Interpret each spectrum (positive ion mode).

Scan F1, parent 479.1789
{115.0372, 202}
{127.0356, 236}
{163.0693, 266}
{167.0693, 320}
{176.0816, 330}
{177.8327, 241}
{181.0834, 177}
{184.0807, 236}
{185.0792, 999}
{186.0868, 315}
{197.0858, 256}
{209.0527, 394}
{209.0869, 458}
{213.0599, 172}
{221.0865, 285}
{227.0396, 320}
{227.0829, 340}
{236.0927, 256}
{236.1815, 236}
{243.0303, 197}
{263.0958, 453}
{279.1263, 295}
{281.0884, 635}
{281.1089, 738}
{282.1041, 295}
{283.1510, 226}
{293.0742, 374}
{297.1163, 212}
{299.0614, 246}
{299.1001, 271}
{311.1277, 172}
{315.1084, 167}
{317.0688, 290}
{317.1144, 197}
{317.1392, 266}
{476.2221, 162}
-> Ion formula C20H31O13+; adduct and structure open. This scan alone may not settle the call. It comes off at 2.2 min.

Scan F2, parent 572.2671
{133.0175, 171}
{147.0364, 280}
{163.0667, 333}
{167.0675, 445}
{181.0550, 159}
{182.9282, 162}
{189.0510, 318}
{193.0884, 162}
{209.1181, 153} [C12H17O3+]
{223.1137, 139} [C16H15O+]
{226.1323, 144}
{241.1330, 139}
{247.0887, 144}
{255.1150, 224} [C20H15+]
{256.1084, 147}
{265.1355, 136}
{267.1174, 168} [C21H15+]
{281.0001, 280}
{287.0746, 141} [C12H15O8+]
{292.7766, 165}
{307.1485, 144} [C24H19+]
{337.1016, 999}
{338.1590, 141} [C17H24NO6+]
{341.2008, 139}
{345.0795, 139} [C14H17O10+]
{357.1422, 144}
{365.1368, 371}
{369.0844, 156} [C16H17O10+]
{405.1984, 713} [C15H33O12+]
{406.1814, 192}
{421.1610, 286}
{423.1082, 150}
{423.2030, 690} [C22H31O8+]
{424.1994, 236} [C21H30NO8+]
{569.2518, 147}
{569.3202, 189}
-> Ion formula C27H42NO12+; adduct and structure open. Likely class: Lignan glycosides. This scan alone may not settle the call. It comes off at 3.0 min.

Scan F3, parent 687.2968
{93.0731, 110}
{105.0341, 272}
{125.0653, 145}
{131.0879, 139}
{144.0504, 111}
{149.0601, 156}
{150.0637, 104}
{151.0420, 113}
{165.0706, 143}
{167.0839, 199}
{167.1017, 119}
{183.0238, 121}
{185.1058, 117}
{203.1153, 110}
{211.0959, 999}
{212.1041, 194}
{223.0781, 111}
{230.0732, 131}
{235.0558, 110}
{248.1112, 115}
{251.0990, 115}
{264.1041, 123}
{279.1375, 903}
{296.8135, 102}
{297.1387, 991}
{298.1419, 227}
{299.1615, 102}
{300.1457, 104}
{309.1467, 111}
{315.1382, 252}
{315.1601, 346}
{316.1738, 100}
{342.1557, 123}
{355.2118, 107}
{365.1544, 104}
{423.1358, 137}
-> No formula scored well. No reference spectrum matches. It comes off at 3.3 min.

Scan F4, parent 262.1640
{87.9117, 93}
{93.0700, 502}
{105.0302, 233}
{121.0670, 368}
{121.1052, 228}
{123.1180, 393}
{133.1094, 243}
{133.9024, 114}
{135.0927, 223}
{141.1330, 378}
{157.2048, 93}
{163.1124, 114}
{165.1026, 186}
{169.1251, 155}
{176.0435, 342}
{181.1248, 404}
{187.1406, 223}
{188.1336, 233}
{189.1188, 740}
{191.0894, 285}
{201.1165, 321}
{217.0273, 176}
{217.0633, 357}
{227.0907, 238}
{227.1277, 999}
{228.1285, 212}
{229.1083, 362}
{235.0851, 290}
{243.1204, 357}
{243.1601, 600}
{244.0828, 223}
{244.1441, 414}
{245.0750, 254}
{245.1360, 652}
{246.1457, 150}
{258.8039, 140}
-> Best ion formula, uncertain: C12H24NO5+. This ion alone may not settle the call. Much of the strong signal is not assigned to this ion. It comes off at 3.3 min.

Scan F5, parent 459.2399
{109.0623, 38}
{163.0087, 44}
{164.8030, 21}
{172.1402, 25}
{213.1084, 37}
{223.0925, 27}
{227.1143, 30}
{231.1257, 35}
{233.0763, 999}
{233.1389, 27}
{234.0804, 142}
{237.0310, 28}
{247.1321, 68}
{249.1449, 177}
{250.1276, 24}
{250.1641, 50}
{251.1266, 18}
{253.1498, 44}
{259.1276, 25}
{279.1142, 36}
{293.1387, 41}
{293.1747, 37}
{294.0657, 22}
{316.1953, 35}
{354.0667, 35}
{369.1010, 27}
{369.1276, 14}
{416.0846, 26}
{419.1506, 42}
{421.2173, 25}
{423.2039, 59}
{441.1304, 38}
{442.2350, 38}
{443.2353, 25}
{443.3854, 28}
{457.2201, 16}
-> Best ion formula, uncertain: C26H35O7+. This scan alone may not settle the call. Much of the strong signal is not assigned to this ion. It comes off at 3.5 min.

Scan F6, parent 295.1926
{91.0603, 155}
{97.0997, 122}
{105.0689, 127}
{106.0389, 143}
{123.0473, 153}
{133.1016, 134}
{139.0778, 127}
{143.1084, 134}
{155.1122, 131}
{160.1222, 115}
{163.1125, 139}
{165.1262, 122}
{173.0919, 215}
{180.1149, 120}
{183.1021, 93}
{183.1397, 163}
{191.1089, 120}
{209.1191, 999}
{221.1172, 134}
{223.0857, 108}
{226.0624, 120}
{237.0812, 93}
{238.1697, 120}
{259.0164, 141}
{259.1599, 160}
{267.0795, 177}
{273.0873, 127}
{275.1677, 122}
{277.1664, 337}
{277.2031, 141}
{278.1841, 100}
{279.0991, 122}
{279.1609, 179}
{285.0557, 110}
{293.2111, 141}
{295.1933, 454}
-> Best ion formula, uncertain: C17H27O4+. This scan alone may not settle the call. It comes off at 3.8 min.

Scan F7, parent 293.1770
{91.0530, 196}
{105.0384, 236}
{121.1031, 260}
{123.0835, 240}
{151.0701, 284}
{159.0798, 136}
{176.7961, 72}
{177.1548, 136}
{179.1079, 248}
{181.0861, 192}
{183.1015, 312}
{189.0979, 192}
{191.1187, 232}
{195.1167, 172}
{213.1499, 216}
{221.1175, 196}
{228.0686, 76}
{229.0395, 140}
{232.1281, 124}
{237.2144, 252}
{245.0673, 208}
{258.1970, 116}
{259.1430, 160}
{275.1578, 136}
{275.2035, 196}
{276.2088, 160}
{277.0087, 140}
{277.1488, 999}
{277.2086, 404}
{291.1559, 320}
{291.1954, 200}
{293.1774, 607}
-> Best ion formula, uncertain: C17H25O4+. This scan alone may not settle the call. Much of the strong signal is not assigned to this ion. It comes off at 4.6 min.

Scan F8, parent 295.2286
{84.0732, 55}
{93.0676, 92}
{99.0643, 84}
{99.0797, 163} [C6H11O+]
{100.0664, 85}
{109.0727, 63}
{109.0962, 75}
{121.1055, 59}
{123.1143, 59}
{133.0991, 76}
{136.1306, 84}
{149.1399, 184}
{159.0835, 55}
{167.0642, 67}
{167.1046, 68}
{175.0971, 80}
{175.1287, 64}
{177.0577, 98}
{177.1641, 71} [C13H21+]
{179.1072, 59} [C11H15O2+]
{183.1001, 84} [C10H15O3+]
{189.0984, 91}
{191.1863, 93}
{195.1712, 97}
{197.0085, 130}
{235.1799, 97}
{241.1531, 67}
{241.1829, 87}
{251.1298, 70}
{259.2058, 175} [C18H27O+ (loss of 2 H2O)]
{260.2160, 75}
{267.0561, 70}
{277.2164, 999} [C18H29O2+ (loss of H2O)]
{278.2054, 180}
{278.2803, 66}
{293.1436, 93}
-> Best ion formula, uncertain: C18H31O3+. It comes off at 4.7 min.

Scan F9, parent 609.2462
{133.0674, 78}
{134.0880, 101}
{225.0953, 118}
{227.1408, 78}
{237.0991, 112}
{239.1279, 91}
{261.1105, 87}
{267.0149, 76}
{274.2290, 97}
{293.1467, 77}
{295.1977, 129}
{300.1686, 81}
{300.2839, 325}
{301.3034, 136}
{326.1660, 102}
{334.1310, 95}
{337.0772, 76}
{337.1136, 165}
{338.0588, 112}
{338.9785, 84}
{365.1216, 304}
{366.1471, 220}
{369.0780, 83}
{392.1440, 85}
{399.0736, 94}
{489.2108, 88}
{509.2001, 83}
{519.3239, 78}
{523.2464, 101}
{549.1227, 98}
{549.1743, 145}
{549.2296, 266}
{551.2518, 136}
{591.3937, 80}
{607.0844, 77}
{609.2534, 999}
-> Neutral losses: C2H4O2 to 549.2296, C3H2O3 to 523.2464. No formula scored well. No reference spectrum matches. It comes off at 4.7 min.

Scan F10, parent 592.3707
{189.1123, 642} [C9H17O4+]
{227.1591, 280}
{246.0031, 256}
{246.1089, 261}
{251.1176, 251}
{277.1723, 357}
{277.1995, 270} [C14H29O5+]
{297.2409, 261} [C18H33O3+]
{298.1725, 328}
{303.1153, 275}
{313.1986, 348}
{335.2241, 290}
{337.0724, 270}
{337.1062, 999}
{338.1142, 323}
{345.1752, 290} [C13H29O10+]
{365.1314, 309}
{369.2159, 352}
{371.2172, 309}
{382.2162, 270}
{387.2416, 622} [C20H35O7+]
{388.2293, 256} [C19H34NO7+]
{397.2082, 246} [C17H33O10+]
{399.2493, 362}
{413.3293, 405}
{415.2336, 309} [C21H35O8+]
{427.0841, 246}
{455.2036, 294}
{539.3375, 319} [C26H51O11+ (loss of C3H3N)]
{555.3242, 290}
{558.3292, 265} [C28H48NO10+ (loss of CH6O)]
{570.2999, 246}
{575.3329, 454}
{576.3494, 468}
{577.3392, 261}
{590.3041, 362}
-> Best ion formula, uncertain: C29H54NO11+. This ion alone may not settle the call. It comes off at 5.1 min.

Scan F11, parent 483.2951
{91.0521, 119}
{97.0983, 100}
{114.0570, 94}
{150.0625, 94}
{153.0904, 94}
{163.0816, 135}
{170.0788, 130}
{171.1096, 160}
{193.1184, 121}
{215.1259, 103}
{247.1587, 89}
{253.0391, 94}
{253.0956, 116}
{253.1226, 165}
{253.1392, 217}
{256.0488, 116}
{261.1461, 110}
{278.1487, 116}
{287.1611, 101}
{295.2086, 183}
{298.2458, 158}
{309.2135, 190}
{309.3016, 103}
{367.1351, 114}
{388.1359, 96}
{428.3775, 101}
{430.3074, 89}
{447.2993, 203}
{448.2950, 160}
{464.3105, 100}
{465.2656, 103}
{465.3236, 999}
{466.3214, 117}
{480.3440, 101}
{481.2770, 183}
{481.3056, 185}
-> Best ion formula, uncertain: C24H44NaO8+. This scan alone may not settle the call. Much of the strong signal is not assigned to this ion. It comes off at 5.7 min.

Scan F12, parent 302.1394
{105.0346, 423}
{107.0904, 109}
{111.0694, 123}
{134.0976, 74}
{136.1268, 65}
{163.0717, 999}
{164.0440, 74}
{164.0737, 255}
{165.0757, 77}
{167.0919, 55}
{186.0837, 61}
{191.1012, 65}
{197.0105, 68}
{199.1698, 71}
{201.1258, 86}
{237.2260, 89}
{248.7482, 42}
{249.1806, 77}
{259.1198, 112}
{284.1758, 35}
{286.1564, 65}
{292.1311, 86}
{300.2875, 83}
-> Best ion formula, uncertain: C17H20NO4+. This ion alone may not settle the call. Much of the strong signal is not assigned to this ion. It comes off at 5.8 min.

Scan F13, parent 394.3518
{89.0590, 35}
{109.1059, 17}
{123.1148, 15}
{125.1355, 16}
{131.0792, 25}
{133.0326, 16}
{133.0887, 42}
{133.1093, 20}
{141.1700, 15}
{147.1109, 19}
{151.0754, 20}
{159.1182, 48} [C12H15+]
{160.1159, 25}
{164.1486, 19}
{166.1493, 22}
{175.1010, 33}
{177.1056, 35}
{195.0158, 18}
{195.1206, 360}
{196.1257, 51}
{202.1715, 19}
{213.1629, 18}
{218.1588, 16}
{235.2366, 15}
{247.2262, 21}
{253.1936, 17}
{271.2779, 17}
{295.2408, 20}
{334.2816, 15}
{377.2442, 40}
{377.3255, 999} [C21H45O5+ (loss of NH3)]
{378.2839, 70}
{378.3305, 307}
{379.3278, 29}
{392.3294, 32}
{394.3548, 130} [C21H48NO5+ (precursor)]
-> C21H48NO5+; most likely C21H44O5 as [M+NH4]+. No structure assigned. Likely class: Organooxygen compounds. This scan alone may not settle the call. It comes off at 6.7 min.
Ranked candidates for C21H44O5 [M+NH4]+: 2-[2-[2-(2-tridecoxyethoxy)ethoxy]ethoxy]ethanol, CCCCCCCCCCCCCOCCOCCOCCOCCO, p=21%; 2-[2-[2-[2-(11-methyldodecoxy)ethoxy]ethoxy]ethoxy]ethanol, CC(C)CCCCCCCCCCOCCOCCOCCOCCO, p=9%; CCCCCCCCCC(C)CCOCCOCCOCCOCCO (in silico), p=3%; other, p=67%

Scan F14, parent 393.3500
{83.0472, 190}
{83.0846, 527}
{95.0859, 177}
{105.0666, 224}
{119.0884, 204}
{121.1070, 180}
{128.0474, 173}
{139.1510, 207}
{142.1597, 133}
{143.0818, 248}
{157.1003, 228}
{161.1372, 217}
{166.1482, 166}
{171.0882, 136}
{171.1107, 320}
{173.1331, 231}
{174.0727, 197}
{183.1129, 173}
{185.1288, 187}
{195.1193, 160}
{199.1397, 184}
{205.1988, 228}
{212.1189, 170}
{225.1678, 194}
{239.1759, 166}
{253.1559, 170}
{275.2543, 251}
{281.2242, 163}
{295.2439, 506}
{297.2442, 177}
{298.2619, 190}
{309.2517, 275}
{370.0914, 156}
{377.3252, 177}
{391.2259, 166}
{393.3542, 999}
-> Fragments with one fitting formula: 142.1597 C9H20N+, 83.0846 C6H11+. No formula scored well. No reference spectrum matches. It comes off at 8.3 min.

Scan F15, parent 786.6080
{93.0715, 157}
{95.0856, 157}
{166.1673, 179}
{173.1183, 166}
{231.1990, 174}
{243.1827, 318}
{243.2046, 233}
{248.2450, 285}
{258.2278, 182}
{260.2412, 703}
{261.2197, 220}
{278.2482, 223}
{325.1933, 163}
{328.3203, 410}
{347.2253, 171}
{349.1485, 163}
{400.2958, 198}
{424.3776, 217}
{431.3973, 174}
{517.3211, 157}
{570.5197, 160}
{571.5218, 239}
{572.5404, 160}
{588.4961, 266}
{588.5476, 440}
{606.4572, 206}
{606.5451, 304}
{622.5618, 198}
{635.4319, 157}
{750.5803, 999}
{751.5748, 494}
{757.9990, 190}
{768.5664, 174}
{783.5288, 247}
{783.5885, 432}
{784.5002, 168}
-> Neutral losses: H2O + NH3 to 751.5748, C6H12O6 to 606.5451. Fragments with one fitting formula: 93.0715 C7H9+. No formula scored well. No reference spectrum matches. It comes off at 8.5 min.

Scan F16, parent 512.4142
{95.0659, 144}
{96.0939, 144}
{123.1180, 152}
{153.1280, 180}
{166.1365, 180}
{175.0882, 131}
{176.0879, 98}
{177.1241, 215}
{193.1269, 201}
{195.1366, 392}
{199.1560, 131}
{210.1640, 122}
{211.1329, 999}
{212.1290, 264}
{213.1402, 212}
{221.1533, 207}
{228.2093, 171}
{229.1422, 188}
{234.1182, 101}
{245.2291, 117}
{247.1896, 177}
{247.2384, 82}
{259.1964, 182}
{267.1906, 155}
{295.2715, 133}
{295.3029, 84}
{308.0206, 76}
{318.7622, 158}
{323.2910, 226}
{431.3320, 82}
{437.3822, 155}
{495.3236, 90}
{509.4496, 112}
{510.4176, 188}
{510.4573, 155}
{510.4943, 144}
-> Neutral losses: C2H5NO2 to 437.3822. Fragments with one fitting formula: 123.1180 C9H15+. No formula scored well. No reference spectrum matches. It comes off at 8.8 min.

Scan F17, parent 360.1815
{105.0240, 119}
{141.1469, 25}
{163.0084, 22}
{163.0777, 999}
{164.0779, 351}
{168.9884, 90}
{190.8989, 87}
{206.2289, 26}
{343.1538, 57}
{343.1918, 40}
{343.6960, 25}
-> Ion formula C20H26NO5+; adduct and structure open. This scan alone may not settle the call. Much of the strong signal is not assigned to this ion. It comes off at 9.9 min.

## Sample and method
Source: Homo sapiens
Instrument: maXis
Run details: treatment: decomposition of donor body outdoors; clinical group: deceased; method: reverse phase C18, positive ESI, maXis II; extract: 80% methanol; material: skin swab
Study: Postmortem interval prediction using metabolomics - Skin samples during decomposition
